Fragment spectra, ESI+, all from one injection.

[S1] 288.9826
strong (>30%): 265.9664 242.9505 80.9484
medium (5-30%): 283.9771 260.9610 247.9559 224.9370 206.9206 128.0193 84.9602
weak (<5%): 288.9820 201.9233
Reads as inorganic or metal-containing ion. Observed at 0.6 min.

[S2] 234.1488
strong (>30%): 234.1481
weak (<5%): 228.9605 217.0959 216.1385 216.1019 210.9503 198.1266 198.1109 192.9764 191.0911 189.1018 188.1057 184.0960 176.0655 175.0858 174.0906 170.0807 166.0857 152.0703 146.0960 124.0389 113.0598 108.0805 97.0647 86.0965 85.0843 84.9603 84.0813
The ion is C14H20NO2+. Observed at 1.0 min.

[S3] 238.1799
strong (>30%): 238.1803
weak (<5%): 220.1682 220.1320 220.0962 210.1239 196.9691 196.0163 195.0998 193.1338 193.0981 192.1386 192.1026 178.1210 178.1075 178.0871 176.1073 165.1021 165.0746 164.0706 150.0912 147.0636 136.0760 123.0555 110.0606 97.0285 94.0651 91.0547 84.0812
Best ion formula, uncertain: C14H24NO2+. Observed at 1.5 min.

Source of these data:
Source given for the study: environmental samples
Acquired on: Q Exactive
Preparation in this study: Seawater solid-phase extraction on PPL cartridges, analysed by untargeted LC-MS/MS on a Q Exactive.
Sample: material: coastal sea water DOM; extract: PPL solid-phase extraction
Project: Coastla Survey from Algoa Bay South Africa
